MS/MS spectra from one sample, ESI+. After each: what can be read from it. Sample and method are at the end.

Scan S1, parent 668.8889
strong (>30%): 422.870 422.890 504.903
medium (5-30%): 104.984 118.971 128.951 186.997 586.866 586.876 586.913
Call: Likely inorganic or metal-containing ion. Confidence 0.65. It comes off at 330 s.

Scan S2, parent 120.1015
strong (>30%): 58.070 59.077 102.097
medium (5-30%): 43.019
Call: The ion is C5H14NO2+. A better scan would help confirm this. Much of the strong signal is not assigned to this ion. It comes off at 331 s.

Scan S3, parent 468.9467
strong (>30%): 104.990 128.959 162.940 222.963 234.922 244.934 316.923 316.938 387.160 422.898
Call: Likely inorganic or metal-containing ion. Confidence 0.65. It comes off at 331 s.

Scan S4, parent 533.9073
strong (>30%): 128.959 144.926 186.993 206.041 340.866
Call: Likely inorganic or metal-containing ion. Confidence 0.65. The spectrum may be mixed. It comes off at 331 s.

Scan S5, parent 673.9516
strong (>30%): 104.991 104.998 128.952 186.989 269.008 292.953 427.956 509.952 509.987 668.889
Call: Likely inorganic or metal-containing ion. Confidence 0.65. It comes off at 331 s.

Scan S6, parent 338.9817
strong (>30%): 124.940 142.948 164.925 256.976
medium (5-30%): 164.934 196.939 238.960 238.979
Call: Likely inorganic or metal-containing ion. Confidence 0.65. It comes off at 332 s.

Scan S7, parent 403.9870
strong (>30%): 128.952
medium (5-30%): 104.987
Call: Likely inorganic or metal-containing ion. Confidence 0.65. It comes off at 332 s.

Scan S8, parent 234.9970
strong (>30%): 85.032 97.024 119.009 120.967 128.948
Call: Likely inorganic or metal-containing ion. A better scan would help confirm this. Confidence 0.78. It comes off at 332 s.

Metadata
Organism or sample type: Homo sapiens
Mass spectrometer: ABI Sciex 6600 TripleTOF
Material: Cultured cells
Strain: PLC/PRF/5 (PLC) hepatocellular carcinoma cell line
Genotype: wild type
Sample: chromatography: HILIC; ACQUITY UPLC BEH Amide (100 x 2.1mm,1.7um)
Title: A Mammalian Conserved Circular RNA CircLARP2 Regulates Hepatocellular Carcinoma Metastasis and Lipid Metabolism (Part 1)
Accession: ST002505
